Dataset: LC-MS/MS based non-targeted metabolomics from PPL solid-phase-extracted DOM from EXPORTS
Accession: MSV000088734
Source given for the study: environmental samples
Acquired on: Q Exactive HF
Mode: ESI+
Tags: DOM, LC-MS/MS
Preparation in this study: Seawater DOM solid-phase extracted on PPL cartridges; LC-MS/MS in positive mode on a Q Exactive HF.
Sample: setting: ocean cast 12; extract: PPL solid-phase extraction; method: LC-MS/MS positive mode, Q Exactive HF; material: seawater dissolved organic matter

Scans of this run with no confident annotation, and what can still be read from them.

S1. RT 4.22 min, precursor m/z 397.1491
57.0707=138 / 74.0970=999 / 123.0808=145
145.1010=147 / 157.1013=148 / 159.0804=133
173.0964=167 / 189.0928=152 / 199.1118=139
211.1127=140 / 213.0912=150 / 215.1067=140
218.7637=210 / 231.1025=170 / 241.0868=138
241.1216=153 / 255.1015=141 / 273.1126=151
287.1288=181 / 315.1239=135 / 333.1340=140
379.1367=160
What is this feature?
Ion C19H25O9+, likely [M+H]+ of C19H24O9; structure open.
Peak assignments: 57.0707 C4H9+; 123.0808 C8H11O+; 145.1010 C11H13+; 157.1013 C12H13+; 159.0804 C11H11O+; 173.0964 C12H13O+; 199.1118 C14H15O+; 211.1127 C15H15O+; 213.0912 C14H13O2+; 215.1067 C14H15O2+; 231.1025 C14H15O3+; 255.1015 C16H15O3+; 273.1126 C16H17O4+; 287.1288 C17H19O4+; 315.1239 C18H19O5+ loss of CH6O4; 333.1340 C18H21O6+ loss of CH2O2 + H2O

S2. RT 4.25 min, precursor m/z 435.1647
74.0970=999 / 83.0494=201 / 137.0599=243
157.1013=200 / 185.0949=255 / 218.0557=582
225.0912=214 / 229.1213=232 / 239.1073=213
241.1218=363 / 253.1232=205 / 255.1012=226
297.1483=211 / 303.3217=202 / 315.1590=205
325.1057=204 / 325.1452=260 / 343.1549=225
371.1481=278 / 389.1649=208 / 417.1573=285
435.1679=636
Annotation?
Ion formula probably C22H27O9+.

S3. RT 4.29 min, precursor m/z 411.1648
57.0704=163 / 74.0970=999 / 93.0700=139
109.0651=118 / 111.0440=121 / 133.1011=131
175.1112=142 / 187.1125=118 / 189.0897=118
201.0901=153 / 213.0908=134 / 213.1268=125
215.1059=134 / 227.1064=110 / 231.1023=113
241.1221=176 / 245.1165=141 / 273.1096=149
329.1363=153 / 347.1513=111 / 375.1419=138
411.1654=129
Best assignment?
Composition C20H27O9+; not identified further. This scan alone may not settle the call.

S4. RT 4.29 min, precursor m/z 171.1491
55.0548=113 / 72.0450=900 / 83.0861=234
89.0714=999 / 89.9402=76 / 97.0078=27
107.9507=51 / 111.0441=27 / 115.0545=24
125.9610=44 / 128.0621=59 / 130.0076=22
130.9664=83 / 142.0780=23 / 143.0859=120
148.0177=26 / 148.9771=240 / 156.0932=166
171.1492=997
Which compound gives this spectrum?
[M+H]+ of C9H18N2O; best candidate, uncertain: 3-Cyclohexyl-1,1-dimethylurea, CN(C)C(=O)NC1CCCCC1.
Chance of each structure for C9H18N2O [M+H]+: 3-Cyclohexyl-1,1-dimethylurea, CN(C)C(=O)NC1CCCCC1 0.55; not listed 0.45
Peak assignments: 55.0548 C4H7+; 72.0450 C3H6NO+ loss of C6H13N; 83.0861 C6H11+ loss of C3H8N2O; 89.0714 C3H9N2O+ loss of C6H10; 171.1492 C9H19N2O+ precursor

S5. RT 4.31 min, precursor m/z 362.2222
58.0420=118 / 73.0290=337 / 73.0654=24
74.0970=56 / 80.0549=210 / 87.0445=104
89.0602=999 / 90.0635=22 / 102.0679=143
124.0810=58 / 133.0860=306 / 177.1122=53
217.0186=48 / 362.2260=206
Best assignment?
Low-mass fragments fit 133.0860 C6H13O3+, 89.0602 C4H9O2+, 87.0445 C4H7O2+, 74.0970 C4H12N+, 73.0290 C3H5O2+. Often a marker: 133.0860 (polyethylene glycol unit), 89.0602 (polyethylene glycol unit); isomers are possible.

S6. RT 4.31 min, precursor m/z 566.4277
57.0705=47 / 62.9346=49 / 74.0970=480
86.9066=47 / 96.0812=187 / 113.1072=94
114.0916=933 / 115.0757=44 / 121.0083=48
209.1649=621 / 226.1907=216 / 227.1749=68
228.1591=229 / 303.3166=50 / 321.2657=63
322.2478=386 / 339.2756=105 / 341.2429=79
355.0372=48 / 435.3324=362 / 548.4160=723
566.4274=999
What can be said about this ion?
[M+H]+ of C30H55N5O5; best candidate, uncertain: O=C1CCCCCNC(=O)CCCCCNC(=O)CCCCCNC(=O)CCCCCNC(=O)CCCCCN1.
Chance of each structure for C30H55N5O5 [M+H]+: O=C1CCCCCNC(=O)CCCCCNC(=O)CCCCCNC(=O)CCCCCNC(=O)CCCCCN1 0.57; not listed 0.43
Peak assignments: 57.0705 C4H9+; 74.0970 C4H12N+; 96.0812 C6H10N+; 113.1072 C6H13N2+; 114.0916 C6H12NO+; 115.0757 C6H11O2+; 209.1649 C12H21N2O+; 321.2657 C18H33N4O+; 339.2756 C18H35N4O2+; 566.4274 C30H56N5O5+ precursor

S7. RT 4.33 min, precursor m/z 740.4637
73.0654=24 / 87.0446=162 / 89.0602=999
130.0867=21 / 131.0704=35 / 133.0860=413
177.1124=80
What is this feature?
Likely HO-PEG16-OH, OCCOCCOCCOCCOCCOCCOCCOCCOCCOCCOCCOCCOCCOCCOCCOCCO (C32H66O17, [M+NH4]+). Class: Organooxygen compounds.
Chance of each structure for C32H66O17 [M+NH4]+: HO-PEG16-OH, OCCOCCOCCOCCOCCOCCOCCOCCOCCOCCOCCOCCOCCOCCOCCOCCO 0.84; not listed 0.16
Peak assignments: 87.0446 C4H7O2+; 89.0602 C4H9O2+ (piece *CCOCCO); 133.0860 C6H13O3+ (piece *CCOCCOCCO); 177.1124 C8H17O4+ (piece *CCOCCOCCOCCO)

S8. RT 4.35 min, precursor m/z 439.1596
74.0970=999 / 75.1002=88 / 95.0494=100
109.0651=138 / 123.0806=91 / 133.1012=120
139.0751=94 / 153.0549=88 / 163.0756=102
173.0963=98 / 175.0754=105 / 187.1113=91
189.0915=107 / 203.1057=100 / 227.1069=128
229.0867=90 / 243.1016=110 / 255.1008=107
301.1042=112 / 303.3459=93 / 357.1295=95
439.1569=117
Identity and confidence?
Ion formula probably C21H27O10+.

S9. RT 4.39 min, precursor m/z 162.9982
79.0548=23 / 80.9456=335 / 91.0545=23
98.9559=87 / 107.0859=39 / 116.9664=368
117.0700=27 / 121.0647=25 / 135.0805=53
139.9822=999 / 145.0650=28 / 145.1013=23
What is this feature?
Reads as inorganic or metal-containing ion. This scan alone may not settle the call.

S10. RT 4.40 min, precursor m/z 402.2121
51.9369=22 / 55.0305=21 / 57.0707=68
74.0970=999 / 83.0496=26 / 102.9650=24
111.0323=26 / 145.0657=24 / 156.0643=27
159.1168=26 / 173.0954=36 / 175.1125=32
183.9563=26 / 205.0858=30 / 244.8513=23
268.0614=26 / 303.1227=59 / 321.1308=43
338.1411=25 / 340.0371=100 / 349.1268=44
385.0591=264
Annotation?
Ion formula probably C19H32NO8+. This ion alone may not settle the call.
Peak assignments: 57.0707 C4H9+; 74.0970 C4H12N+; 303.1227 C17H19O5+ loss of C2H13NO3

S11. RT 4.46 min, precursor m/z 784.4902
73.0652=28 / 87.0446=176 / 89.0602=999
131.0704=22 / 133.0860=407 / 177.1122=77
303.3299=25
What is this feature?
Likely HO-PEG17-OH, OCCOCCOCCOCCOCCOCCOCCOCCOCCOCCOCCOCCOCCOCCOCCOCCOCCO (C34H70O18, [M+NH4]+). Class: Organooxygen compounds.
Chance of each structure for C34H70O18 [M+NH4]+: HO-PEG17-OH, OCCOCCOCCOCCOCCOCCOCCOCCOCCOCCOCCOCCOCCOCCOCCOCCOCCO 0.87; not listed 0.13
Peak assignments: 87.0446 C4H7O2+; 89.0602 C4H9O2+ (piece *CCOCCO); 133.0860 C6H13O3+ (piece *CCOCCOCCO); 177.1122 C8H17O4+ (piece *CCOCCOCCOCCO)

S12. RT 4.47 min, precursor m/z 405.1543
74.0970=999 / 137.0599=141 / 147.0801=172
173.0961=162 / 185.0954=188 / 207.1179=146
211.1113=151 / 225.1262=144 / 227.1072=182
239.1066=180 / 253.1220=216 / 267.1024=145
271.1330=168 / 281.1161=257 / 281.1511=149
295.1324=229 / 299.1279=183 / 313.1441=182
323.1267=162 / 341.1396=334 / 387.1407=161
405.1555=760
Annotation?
Composition C21H25O8+; not identified further.
Peak assignments: 137.0599 C8H9O2+; 147.0801 C10H11O+; 173.0961 C12H13O+; 207.1179 C16H15+; 227.1072 C15H15O2+; 239.1066 C16H15O2+; 267.1024 C17H15O3+; 271.1330 C17H19O3+; 299.1279 C18H19O4+; 313.1441 C19H21O4+ loss of C2H4O4; 341.1396 C20H21O5+ loss of CH2O2 + H2O; 405.1555 C21H25O8+ precursor

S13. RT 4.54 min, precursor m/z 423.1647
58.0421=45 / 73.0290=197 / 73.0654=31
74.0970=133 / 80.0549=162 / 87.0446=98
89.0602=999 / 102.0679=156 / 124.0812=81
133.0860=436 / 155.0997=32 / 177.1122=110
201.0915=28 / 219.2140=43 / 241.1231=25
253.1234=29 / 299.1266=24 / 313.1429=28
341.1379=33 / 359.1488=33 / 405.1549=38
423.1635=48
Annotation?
Ion formula probably C21H27O9+.
Peak assignments: 73.0290 C3H5O2+; 87.0446 C4H7O2+; 89.0602 C4H9O2+; 133.0860 C6H13O3+; 177.1122 C8H17O4+; 423.1635 C21H27O9+ precursor

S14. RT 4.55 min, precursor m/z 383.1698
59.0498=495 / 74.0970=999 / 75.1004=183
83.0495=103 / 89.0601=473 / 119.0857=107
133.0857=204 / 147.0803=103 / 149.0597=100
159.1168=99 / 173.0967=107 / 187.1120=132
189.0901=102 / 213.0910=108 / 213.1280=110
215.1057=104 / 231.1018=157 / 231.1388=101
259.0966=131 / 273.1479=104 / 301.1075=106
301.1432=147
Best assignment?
Ion C19H27O8+, likely [M+H]+ of C19H26O8; structure open.
Peak assignments: 59.0498 C3H7O+; 83.0495 C5H7O+; 89.0601 C4H9O2+; 119.0857 C9H11+; 133.0857 C6H13O3+; 147.0803 C10H11O+; 149.0597 C9H9O2+; 159.1168 C12H15+; 173.0967 C12H13O+; 187.1120 C13H15O+; 213.1280 C15H17O+; 231.1018 C14H15O3+; 231.1388 C15H19O2+; 301.1075 C17H17O5+ loss of C2H10O3

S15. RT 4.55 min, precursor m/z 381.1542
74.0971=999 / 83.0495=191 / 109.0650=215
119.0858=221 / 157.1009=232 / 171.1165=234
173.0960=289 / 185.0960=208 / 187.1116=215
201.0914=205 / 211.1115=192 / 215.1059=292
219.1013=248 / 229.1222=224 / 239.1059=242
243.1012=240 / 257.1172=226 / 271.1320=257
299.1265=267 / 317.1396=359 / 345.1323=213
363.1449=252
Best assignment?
Ion C19H25O8+, likely [M+H]+ of C19H24O8; structure open.
Peak assignments: 83.0495 C5H7O+; 109.0650 C7H9O+; 119.0858 C9H11+; 157.1009 C12H13+; 171.1165 C13H15+; 173.0960 C12H13O+; 185.0960 C13H13O+; 187.1116 C13H15O+; 201.0914 C13H13O2+; 211.1115 C15H15O+; 219.1013 C13H15O3+; 229.1222 C15H17O2+; 257.1172 C16H17O3+; 317.1396 C18H21O5+ loss of CH2O2 + H2O; 363.1449 C19H23O7+ loss of H2O

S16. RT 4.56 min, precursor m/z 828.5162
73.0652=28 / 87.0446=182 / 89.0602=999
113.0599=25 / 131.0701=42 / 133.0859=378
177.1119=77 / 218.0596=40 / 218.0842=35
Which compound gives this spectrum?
[M+NH4]+ of C36H74O19; best candidate, uncertain: OCCOCCOCCOCCOCCOCCOCCOCCOCCOCCOCCOCCOCCOCCOCCOCCOCCOCCO. Class: Organooxygen compounds.
Chance of each structure for C36H74O19 [M+NH4]+: OCCOCCOCCOCCOCCOCCOCCOCCOCCOCCOCCOCCOCCOCCOCCOCCOCCOCCO 0.70; not listed 0.30
Peak assignments: 87.0446 C4H7O2+; 89.0602 C4H9O2+; 131.0701 C6H11O3+; 133.0859 C6H13O3+; 177.1119 C8H17O4+

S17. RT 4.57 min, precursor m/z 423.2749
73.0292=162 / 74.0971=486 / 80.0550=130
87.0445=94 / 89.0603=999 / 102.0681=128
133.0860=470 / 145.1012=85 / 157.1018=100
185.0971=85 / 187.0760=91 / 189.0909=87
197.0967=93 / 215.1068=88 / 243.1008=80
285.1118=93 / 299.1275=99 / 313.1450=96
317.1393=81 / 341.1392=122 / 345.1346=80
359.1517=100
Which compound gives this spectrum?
Low-mass fragments fit 157.1018 C12H13+, 145.1012 C11H13+, 133.0860 C6H13O3+, 89.0603 C4H9O2+, 87.0445 C4H7O2+, 74.0971 C4H12N+, 73.0292 C3H5O2+. Often a marker: 133.0860 (polyethylene glycol unit), 89.0603 (polyethylene glycol unit); isomers are possible.

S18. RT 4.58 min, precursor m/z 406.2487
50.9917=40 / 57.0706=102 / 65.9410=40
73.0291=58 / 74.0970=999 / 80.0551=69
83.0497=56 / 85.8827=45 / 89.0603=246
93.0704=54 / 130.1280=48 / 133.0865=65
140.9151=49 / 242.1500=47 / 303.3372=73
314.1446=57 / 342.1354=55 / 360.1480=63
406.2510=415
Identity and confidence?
Low-mass fragments fit 133.0865 C6H13O3+, 93.0704 C7H9+, 89.0603 C4H9O2+, 83.0497 C5H7O+, 74.0970 C4H12N+, 73.0291 C3H5O2+. Often a marker: 89.0603 (polyethylene glycol unit); isomers are possible. Tentative formulas, best first: C25H32N3O2+ (42% of fragment height).

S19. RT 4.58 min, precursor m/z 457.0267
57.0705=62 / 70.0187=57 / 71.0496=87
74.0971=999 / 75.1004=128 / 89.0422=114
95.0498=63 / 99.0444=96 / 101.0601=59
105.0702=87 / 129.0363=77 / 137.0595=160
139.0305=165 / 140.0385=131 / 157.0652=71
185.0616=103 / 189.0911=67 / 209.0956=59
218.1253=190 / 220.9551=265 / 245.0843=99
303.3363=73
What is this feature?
Low-mass fragments fit 105.0702 C8H9+, 101.0601 C5H9O2+, 99.0444 C5H7O2+, 95.0498 C6H7O+, 74.0971 C4H12N+, 71.0496 C4H7O+, 57.0705 C4H9+.

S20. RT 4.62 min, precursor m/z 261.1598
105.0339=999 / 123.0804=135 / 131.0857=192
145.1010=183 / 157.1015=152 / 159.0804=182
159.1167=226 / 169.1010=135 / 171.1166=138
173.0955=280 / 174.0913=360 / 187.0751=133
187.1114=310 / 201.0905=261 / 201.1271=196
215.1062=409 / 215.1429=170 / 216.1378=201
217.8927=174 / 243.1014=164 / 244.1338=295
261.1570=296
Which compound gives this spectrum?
Ion C15H21N2O2+, likely [M+H]+ of C15H20N2O2; structure open.
Peak assignments: 105.0339 C7H5O+; 123.0804 C8H11O+; 131.0857 C10H11+; 145.1010 C11H13+; 157.1015 C12H13+; 159.0804 C11H11O+; 159.1167 C12H15+; 169.1010 C13H13+ loss of C2H8N2O2; 171.1166 C13H15+ loss of C2H6N2O2; 174.0913 C11H12NO+ loss of C4H9NO; 187.0751 C12H11O2+ loss of C3H10N2; 187.1114 C13H15O+ loss of C2H6N2O; 201.1271 C14H17O+ loss of CH4N2O; 244.1338 C15H18NO2+ loss of NH3

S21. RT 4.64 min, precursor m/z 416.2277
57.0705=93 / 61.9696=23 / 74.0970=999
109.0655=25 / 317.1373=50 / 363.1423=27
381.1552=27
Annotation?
Ion formula probably C20H34NO8+. This ion alone may not settle the call.
Peak assignments: 57.0705 C4H9+; 74.0970 C4H12N+

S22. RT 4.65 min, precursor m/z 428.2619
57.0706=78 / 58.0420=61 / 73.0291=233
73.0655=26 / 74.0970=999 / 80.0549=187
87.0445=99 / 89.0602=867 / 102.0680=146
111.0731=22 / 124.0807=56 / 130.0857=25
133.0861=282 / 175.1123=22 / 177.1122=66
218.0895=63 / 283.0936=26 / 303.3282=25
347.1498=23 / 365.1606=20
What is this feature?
Low-mass fragments fit 133.0861 C6H13O3+, 89.0602 C4H9O2+, 87.0445 C4H7O2+, 74.0970 C4H12N+, 73.0291 C3H5O2+, 57.0706 C4H9+. Often a marker: 133.0861 (polyethylene glycol unit), 89.0602 (polyethylene glycol unit); isomers are possible. Tentative formulas, best first: C20H39NNaO7+ (72% of fragment height).
